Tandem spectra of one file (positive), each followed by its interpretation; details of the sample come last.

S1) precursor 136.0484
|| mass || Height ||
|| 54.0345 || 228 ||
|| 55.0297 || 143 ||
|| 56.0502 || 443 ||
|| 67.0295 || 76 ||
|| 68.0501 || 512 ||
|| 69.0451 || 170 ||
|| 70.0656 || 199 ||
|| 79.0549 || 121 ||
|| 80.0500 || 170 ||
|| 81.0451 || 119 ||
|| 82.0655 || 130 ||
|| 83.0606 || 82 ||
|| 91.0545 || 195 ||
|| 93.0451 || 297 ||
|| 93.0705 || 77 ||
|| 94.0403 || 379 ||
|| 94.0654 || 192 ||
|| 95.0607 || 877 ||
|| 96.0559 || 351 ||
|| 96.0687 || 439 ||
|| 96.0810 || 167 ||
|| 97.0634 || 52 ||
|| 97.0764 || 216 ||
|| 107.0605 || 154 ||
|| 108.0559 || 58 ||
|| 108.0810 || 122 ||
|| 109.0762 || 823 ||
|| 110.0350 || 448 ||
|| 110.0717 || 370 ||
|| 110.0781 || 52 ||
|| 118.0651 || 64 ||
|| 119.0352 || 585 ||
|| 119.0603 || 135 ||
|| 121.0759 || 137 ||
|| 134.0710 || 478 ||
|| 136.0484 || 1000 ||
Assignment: Composition C4H7N3NaO+; not identified further. This ion alone may not settle the call. Observed at 4.7 min.

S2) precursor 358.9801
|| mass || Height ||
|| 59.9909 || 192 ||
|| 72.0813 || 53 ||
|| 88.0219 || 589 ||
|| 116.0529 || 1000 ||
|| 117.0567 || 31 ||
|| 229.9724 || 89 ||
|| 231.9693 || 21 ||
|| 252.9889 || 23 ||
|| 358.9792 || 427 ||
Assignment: Probably not a sample metabolite as such: aluminium adduct ion, AlC15H8O7S+. (p = 0.62). Observed at 4.7 min.

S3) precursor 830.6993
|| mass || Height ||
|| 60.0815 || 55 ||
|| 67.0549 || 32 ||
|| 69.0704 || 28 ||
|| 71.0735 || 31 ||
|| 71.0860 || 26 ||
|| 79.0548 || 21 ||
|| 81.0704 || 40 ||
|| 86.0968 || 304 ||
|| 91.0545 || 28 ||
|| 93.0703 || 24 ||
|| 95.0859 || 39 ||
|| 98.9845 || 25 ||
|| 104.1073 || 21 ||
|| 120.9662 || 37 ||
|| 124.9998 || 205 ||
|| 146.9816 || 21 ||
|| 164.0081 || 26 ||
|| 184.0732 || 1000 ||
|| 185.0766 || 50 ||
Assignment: Likely the lipid PC O-40:1 (C48H96NO7P, [M+H]+). (p = 0.87). Observed at 4.8 min.
Peaks: 184.0732 = C5H15NO4P+; 124.9998 = C2H6O4P+; 86.0968 = C5H12N+; 60.0815 = C3H10N+

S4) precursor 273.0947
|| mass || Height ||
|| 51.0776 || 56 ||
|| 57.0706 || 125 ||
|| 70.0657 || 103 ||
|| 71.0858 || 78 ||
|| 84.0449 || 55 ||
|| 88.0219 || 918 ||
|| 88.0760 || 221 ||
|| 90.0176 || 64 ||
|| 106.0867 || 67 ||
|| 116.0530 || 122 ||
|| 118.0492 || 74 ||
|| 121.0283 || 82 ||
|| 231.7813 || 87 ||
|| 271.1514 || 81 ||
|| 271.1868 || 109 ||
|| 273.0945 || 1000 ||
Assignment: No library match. No confident formula. Small ions: 121.0283 C7H5O2+, 106.0867 C4H12NO2+, 88.0760 C4H10NO+, 84.0449 C4H6NO+, 71.0858 C5H11+, 70.0657 C4H8N+. Observed at 4.8 min.

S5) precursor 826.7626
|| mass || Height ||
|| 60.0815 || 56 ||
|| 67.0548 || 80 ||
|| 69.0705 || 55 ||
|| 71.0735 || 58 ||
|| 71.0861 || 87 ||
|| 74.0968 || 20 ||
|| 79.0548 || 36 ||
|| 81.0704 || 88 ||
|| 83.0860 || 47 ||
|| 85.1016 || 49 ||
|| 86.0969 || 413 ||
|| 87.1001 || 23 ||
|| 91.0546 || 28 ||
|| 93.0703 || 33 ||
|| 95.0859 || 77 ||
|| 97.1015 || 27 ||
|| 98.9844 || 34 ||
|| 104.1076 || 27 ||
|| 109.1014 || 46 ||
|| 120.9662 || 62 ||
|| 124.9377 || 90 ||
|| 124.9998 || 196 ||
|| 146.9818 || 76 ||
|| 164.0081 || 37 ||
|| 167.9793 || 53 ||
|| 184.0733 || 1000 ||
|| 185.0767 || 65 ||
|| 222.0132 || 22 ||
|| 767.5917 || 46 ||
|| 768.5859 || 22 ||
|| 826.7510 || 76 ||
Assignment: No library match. No confident formula. Small ions: 95.0859 C7H11+, 86.0969 C5H12N+, 81.0704 C6H9+, 71.0861 C5H11+, 69.0705 C5H9+, 67.0548 C5H7+. Observed at 4.9 min.

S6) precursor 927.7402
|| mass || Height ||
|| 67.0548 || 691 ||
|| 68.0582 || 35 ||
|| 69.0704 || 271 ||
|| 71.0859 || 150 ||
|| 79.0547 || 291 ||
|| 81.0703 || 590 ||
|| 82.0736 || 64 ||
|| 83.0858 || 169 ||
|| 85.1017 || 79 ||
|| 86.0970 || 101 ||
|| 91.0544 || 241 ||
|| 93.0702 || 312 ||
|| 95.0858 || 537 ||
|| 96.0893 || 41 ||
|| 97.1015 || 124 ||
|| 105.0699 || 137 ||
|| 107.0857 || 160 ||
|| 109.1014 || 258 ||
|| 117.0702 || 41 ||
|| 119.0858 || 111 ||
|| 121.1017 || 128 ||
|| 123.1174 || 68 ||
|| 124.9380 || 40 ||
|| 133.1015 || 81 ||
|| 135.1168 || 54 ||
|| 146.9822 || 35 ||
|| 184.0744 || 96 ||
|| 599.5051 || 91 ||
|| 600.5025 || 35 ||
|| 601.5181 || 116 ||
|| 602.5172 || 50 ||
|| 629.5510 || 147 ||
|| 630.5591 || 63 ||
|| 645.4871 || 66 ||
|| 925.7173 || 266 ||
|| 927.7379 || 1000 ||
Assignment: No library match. No confident formula. Small ions: 135.1168 C10H15+, 133.1015 C10H13+, 123.1174 C9H15+, 119.0858 C9H11+, 117.0702 C9H9+, 109.1014 C8H13+, 107.0857 C8H11+, 105.0699 C8H9+, 97.1015 C7H13+, 95.0858 C7H11+, 93.0702 C7H9+, 91.0544 C7H7+, 86.0970 C5H12N+, 85.1017 C6H13+, 83.0858 C6H11+, 81.0703 C6H9+, 79.0547 C6H7+, 71.0859 C5H11+, 69.0704 C5H9+, 67.0548 C5H7+. Observed at 4.9 min.

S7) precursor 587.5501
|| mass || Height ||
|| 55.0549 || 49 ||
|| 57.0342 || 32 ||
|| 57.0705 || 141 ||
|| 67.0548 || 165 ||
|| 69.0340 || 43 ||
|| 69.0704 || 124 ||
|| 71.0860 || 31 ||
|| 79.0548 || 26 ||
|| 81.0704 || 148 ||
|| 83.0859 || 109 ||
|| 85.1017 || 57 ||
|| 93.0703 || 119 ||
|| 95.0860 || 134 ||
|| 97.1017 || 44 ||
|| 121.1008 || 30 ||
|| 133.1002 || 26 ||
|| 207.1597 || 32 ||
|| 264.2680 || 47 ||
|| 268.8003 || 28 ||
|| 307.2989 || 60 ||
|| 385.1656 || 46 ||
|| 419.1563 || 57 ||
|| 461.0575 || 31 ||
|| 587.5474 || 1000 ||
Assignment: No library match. No confident formula. Small ions: 97.1017 C7H13+, 95.0860 C7H11+, 93.0703 C7H9+, 85.1017 C6H13+, 83.0859 C6H11+, 81.0704 C6H9+, 79.0548 C6H7+, 71.0860 C5H11+, 69.0704 C5H9+, 69.0340 C4H5O+, 67.0548 C5H7+. Observed at 5.0 min.

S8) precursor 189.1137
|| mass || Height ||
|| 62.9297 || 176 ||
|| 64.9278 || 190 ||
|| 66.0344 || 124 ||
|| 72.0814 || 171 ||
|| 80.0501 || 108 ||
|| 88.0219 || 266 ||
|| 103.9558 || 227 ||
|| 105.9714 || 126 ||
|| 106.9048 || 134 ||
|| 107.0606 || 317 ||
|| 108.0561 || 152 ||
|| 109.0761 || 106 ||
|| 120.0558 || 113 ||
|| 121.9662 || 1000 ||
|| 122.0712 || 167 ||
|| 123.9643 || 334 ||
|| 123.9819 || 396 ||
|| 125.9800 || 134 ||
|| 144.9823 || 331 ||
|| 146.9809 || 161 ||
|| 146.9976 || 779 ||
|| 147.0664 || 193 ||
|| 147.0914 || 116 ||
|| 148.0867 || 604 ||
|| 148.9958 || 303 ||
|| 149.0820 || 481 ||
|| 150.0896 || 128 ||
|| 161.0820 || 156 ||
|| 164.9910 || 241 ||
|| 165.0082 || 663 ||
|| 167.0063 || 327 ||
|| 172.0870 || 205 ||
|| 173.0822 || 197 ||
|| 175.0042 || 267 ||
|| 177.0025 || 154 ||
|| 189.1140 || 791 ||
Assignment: Ion formula probably C10H13N4+. A better scan would help confirm this. Some main peaks are unassigned, so the spectrum may be mixed. Observed at 5.0 min.

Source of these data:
MS platform: Q Exactive Plus
Study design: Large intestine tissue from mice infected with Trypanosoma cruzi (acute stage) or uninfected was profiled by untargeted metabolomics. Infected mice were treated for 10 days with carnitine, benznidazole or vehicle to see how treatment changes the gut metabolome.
Run type: blank
Method: C8 reverse phase, positive mode ddMS2, Q Exactive Plus
Project: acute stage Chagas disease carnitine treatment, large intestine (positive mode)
